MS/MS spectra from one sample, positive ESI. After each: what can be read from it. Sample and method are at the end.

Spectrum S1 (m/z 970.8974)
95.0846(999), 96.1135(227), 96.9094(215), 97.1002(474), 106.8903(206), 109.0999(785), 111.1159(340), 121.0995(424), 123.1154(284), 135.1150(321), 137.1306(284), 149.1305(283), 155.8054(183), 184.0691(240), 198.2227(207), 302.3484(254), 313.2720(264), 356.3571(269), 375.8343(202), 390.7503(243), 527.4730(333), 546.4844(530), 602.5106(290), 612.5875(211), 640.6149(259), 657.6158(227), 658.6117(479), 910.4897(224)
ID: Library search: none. Formula: undetermined. Small ions: 149.1305 C11H17+, 137.1306 C10H17+, 135.1150 C10H15+, 123.1154 C9H15+, 121.0995 C9H13+, 111.1159 C8H15+, 109.0999 C8H13+, 97.1002 C7H13+, 95.0846 C7H11+. It comes off at 73.2 min.

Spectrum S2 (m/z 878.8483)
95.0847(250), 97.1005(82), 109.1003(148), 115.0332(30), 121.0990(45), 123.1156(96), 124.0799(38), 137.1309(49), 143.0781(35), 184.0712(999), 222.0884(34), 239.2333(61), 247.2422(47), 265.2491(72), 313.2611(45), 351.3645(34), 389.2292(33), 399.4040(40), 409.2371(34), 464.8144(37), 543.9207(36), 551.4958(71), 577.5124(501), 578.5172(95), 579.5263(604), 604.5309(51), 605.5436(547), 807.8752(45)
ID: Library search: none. Formula: undetermined. Small ions: 123.1156 C9H15+, 109.1003 C8H13+, 97.1005 C7H13+, 95.0847 C7H11+. It comes off at 73.1 min.

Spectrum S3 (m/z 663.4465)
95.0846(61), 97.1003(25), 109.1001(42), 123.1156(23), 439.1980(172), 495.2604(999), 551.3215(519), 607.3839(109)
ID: Likely Tris(2,4-di-tert-butylphenyl)phosphate, CC(C)(C)c1ccc(OP(=O)(Oc2ccc(C(C)(C)C)cc2C(C)(C)C)Oc2ccc(C(C)(C)C)cc2C(C)(C)C)c(C(C)(C)C)c1 (C42H63O4P, [M+H]+). It comes off at 73.3 min.
Possible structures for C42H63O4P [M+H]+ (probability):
Tris(2,4-di-tert-butylphenyl)phosphate, CC(C)(C)c1ccc(OP(=O)(Oc2ccc(C(C)(C)C)cc2C(C)(C)C)Oc2ccc(C(C)(C)C)cc2C(C)(C)C)c(C(C)(C)C)c1 (0.80)
tris(3,5-ditert-butylphenyl) phosphate, CC(C)(C)c1cc(OP(=O)(Oc2cc(C(C)(C)C)cc(C(C)(C)C)c2)Oc2cc(C(C)(C)C)cc(C(C)(C)C)c2)cc(C(C)(C)C)c1 (0.04)
not listed (0.16)
Annotated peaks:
m/z 95.0846 C7H11+
m/z 109.1001 C8H13+
m/z 439.1980 C26H32O4P+
m/z 495.2604 C30H40O4P+
m/z 551.3215 C34H48O4P+
m/z 607.3839 C38H56O4P+

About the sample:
Species: Homo sapiens
Acquired on: LTQ Orbitrap Velos
Study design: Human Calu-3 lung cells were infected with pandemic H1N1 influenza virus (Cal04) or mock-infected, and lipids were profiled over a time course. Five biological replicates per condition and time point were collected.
Sample metadata: strain: Calu-3; treatment: pandemic H1N1 influenza virus (Cal04); method: lipidomics LC-MS/MS, positive mode, C18 column, LTQ Orbitrap Velos; time: 24 h; material: cultured lung cells, lipid extract; extract: MPLEx chloroform/methanol, organic phase (lipids)
Dataset: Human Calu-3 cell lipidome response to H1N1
Tags: omics, lipidomics, H7N9
MassIVE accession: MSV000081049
